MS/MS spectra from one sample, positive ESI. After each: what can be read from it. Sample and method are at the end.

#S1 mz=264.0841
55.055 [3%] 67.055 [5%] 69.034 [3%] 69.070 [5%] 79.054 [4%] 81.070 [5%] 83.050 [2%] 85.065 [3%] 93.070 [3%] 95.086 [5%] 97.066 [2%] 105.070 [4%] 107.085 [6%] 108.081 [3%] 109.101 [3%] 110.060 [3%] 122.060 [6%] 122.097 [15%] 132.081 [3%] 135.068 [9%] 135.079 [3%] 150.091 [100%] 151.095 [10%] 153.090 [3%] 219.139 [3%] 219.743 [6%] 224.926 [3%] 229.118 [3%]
Fragments with one fitting formula: 122.097 C8H12N+, 95.086 C7H11+, 81.070 C6H9+, 67.055 C5H7+. RT = 6.5 min

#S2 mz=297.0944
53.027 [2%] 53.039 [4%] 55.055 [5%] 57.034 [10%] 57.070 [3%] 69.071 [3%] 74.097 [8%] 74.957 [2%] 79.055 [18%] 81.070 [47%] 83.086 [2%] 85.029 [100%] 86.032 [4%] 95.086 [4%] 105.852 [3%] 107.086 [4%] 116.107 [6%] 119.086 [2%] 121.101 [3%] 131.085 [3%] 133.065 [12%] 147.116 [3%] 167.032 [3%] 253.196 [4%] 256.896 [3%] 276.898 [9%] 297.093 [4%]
Ranked ion formulas (unconfirmed): C12H18NaO7+ 0.44; C18H17O2S+ 0.23. Fragments with one fitting formula: 133.065 C9H9O+, 116.107 C6H14NO+, 85.029 C4H5O2+, 81.070 C6H9+, 79.055 C6H7+, 74.097 C4H12N+, 57.034 C3H5O+. RT = 6.5 min

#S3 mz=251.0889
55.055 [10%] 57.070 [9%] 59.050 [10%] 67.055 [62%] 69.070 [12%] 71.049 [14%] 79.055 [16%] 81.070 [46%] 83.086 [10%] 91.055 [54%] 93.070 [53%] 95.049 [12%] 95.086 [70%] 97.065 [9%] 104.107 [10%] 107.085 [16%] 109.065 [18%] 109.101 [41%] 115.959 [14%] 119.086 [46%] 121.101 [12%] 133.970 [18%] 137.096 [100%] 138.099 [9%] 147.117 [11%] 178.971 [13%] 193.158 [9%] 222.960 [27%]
Fragments with one fitting formula: 137.096 C9H13O+, 119.086 C9H11+, 109.101 C8H13+, 109.065 C7H9O+, 107.085 C8H11+, 104.107 C5H14NO+, 97.065 C6H9O+, 95.086 C7H11+, 95.049 C6H7O+, 93.070 C7H9+, 91.055 C7H7+, 83.086 C6H11+, 81.070 C6H9+, 79.055 C6H7+, 71.049 C4H7O+, 69.070 C5H9+, 67.055 C5H7+, 59.050 C3H7O+, 57.070 C4H9+, 55.055 C4H7+. Often a marker: 91.055 (benzyl or tropylium); isomers are possible. RT = 6.5 min

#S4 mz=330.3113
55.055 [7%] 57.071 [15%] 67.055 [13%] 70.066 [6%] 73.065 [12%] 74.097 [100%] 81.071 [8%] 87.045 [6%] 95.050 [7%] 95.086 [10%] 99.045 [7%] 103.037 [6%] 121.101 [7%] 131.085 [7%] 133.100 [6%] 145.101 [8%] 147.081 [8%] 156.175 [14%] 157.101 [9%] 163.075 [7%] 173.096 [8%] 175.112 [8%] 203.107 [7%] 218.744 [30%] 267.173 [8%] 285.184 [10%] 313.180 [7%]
Fragments with one fitting formula: 156.175 C10H22N+, 99.045 C5H7O2+, 95.086 C7H11+, 95.050 C6H7O+, 87.045 C4H7O2+, 81.071 C6H9+, 74.097 C4H12N+, 73.065 C4H9O+, 70.066 C4H8N+. RT = 6.5 min

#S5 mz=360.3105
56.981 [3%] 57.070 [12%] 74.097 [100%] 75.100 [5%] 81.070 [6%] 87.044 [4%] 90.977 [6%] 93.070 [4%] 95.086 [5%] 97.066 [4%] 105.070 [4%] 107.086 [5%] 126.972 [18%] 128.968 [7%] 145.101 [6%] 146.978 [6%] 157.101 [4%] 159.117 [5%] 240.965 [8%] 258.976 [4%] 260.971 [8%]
Best ion formula, uncertain: C20H42NO4+. RT = 6.5 min.
Peaks: 159.117 C12H15+ | 145.101 C11H13+ | 107.086 C8H11+ | 105.070 C8H9+ | 95.086 C7H11+ | 93.070 C7H9+ | 87.044 C4H7O2+ | 81.070 C6H9+ | 74.097 C4H12N+ | 57.070 C4H9+

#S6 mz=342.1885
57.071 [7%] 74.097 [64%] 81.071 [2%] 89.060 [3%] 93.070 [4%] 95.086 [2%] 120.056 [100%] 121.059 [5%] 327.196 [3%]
Ranked ion formulas (unconfirmed): C13H24N7O4+ 0.08. Fragments with one fitting formula: 120.056 C6H6N3+, 74.097 C4H12N+. RT = 6.5 min

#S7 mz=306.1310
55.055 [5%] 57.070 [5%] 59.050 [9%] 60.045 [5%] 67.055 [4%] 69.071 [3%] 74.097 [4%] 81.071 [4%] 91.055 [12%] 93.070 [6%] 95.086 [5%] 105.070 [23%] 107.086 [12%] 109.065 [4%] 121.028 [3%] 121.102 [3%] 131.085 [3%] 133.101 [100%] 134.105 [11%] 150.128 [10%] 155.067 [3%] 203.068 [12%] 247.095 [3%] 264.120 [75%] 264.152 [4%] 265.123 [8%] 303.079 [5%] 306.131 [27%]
Ranked ion formulas (unconfirmed): C12H24N3O2S2+ 0.12. Precursor loses C2H2O to 264.120. Fragments with one fitting formula: 133.101 C10H13+, 107.086 C8H11+, 105.070 C8H9+, 93.070 C7H9+, 91.055 C7H7+, 59.050 C3H7O+. RT = 6.5 min

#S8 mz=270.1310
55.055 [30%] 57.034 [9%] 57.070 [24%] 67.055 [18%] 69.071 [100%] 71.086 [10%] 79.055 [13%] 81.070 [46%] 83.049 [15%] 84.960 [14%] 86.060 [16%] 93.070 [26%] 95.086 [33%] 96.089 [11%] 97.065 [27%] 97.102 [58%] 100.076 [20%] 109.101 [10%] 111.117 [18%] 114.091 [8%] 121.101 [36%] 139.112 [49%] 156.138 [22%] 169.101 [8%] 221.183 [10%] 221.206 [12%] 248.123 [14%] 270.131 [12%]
Fragments with one fitting formula: 139.112 C9H15O+, 111.117 C8H15+, 109.101 C8H13+, 100.076 C5H10NO+, 97.102 C7H13+, 97.065 C6H9O+, 95.086 C7H11+, 93.070 C7H9+, 86.060 C4H8NO+, 83.049 C5H7O+, 81.070 C6H9+, 79.055 C6H7+, 71.086 C5H11+, 69.071 C5H9+, 67.055 C5H7+, 57.070 C4H9+, 57.034 C3H5O+. RT = 6.5 min

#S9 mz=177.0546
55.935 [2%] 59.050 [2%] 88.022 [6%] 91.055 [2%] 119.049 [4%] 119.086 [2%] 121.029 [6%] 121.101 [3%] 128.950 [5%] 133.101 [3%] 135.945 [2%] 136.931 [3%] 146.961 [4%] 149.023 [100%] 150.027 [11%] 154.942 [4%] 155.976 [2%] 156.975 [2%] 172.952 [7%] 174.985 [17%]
Ion C10H9O3+, likely [M+H]+ of C10H8O3; structure open. This scan alone may not settle the call. RT = 6.6 min.
Peaks: 149.023 C8H5O3+ (C2H4 lost) | 121.029 C7H5O2+ (C3H4O lost) | 119.049 C8H7O+ (C2H2O2 lost)

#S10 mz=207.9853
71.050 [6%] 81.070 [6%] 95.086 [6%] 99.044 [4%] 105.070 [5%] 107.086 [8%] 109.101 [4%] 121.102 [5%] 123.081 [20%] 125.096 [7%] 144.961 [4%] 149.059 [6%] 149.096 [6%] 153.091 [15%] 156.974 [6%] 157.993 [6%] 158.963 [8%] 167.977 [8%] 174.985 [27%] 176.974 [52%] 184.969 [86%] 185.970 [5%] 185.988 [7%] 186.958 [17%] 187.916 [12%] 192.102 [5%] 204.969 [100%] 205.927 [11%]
Unknown. RT = 6.6 min

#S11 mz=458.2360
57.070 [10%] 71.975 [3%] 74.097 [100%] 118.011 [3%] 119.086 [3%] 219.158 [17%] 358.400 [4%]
Fragments with one fitting formula: 74.097 C4H12N+, 57.070 C4H9+. RT = 6.6 min

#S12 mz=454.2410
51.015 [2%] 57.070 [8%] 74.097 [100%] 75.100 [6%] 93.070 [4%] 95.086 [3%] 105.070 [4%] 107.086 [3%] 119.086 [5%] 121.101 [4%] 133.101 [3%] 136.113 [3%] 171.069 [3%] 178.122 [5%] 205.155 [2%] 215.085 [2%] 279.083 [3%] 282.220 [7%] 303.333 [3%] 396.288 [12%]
Fragments with one fitting formula: 74.097 C4H12N+, 57.070 C4H9+. RT = 6.6 min

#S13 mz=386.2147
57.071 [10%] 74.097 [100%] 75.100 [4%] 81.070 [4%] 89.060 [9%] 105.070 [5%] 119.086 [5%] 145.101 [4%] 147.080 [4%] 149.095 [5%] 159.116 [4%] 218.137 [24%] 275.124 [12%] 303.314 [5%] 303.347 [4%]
Fragments with one fitting formula: 89.060 C4H9O2+, 74.097 C4H12N+, 57.071 C4H9+. RT = 6.6 min

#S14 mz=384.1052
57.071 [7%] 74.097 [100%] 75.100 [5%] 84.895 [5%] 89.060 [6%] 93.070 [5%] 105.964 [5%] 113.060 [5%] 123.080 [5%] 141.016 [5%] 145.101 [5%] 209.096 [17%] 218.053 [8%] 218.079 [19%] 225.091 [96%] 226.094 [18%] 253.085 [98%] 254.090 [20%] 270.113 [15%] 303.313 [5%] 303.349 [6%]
Fragments with one fitting formula: 93.070 C7H9+, 89.060 C4H9O2+, 74.097 C4H12N+. RT = 6.7 min

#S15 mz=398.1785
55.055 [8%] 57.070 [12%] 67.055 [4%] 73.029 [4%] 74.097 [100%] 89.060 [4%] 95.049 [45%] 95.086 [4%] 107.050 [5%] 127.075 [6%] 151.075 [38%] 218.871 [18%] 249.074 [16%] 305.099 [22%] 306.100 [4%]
Fragments with one fitting formula: 95.049 C6H7O+, 74.097 C4H12N+, 57.070 C4H9+. RT = 6.7 min

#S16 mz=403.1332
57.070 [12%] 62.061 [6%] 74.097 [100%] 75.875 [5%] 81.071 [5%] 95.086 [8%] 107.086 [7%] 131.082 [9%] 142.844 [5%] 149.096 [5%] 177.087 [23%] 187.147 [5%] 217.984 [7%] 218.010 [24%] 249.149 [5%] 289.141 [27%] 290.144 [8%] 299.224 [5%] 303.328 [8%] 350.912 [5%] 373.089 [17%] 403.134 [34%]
Fragments with one fitting formula: 131.082 C5H11N2O2+, 107.086 C8H11+, 95.086 C7H11+, 74.097 C4H12N+, 62.061 C2H8NO+, 57.070 C4H9+. RT = 6.7 min

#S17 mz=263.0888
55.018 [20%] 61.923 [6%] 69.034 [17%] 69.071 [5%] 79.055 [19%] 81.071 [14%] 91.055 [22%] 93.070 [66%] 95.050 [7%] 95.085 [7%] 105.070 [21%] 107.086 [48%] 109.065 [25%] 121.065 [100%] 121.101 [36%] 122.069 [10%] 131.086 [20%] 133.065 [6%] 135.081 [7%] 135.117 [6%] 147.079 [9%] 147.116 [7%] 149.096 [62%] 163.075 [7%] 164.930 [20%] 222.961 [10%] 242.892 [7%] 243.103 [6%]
Ranked ion formulas (unconfirmed): C12H16NaO5+ 0.12. Fragments with one fitting formula: 149.096 C10H13O+, 135.117 C10H15+, 135.081 C9H11O+, 131.086 C10H11+, 121.101 C9H13+, 121.065 C8H9O+, 109.065 C7H9O+, 107.086 C8H11+, 105.070 C8H9+, 93.070 C7H9+, 91.055 C7H7+, 79.055 C6H7+, 69.034 C4H5O+. Often a marker: 91.055 (benzyl or tropylium); isomers are possible. RT = 6.7 min

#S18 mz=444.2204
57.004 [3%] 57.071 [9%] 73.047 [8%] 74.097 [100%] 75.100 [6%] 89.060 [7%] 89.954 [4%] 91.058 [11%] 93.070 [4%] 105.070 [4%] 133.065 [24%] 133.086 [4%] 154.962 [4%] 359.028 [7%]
Ranked ion formulas (unconfirmed): C25H34NO4S+ 0.58. Top candidate: [M+H]+ of C25H33NO4S. Under C25H34NO4S+: peaks explained: 133.065 C9H9O+, 105.070 C8H9+, 93.070 C7H9+, 91.058 C4H11S+, 74.097 C4H12N+, 57.071 C4H9+. RT = 6.8 min

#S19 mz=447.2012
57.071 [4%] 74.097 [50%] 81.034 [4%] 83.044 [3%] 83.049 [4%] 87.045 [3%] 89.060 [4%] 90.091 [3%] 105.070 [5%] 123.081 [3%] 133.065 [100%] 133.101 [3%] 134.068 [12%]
Best ion formula, uncertain: C24H31O8+. RT = 6.8 min.
Peaks: 133.065 C9H9O+ | 105.070 C8H9+

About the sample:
Source given for the study: environmental samples
Instrument: Q Exactive HF
Study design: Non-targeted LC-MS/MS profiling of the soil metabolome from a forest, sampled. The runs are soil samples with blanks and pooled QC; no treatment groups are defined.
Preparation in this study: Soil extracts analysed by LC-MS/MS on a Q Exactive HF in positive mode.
Method: positive mode LC-MS/MS, Q Exactive HF
Setting: forest
Material: forest soil
Title: Tuebingen Forest Soil Meta-Metabolome
Repository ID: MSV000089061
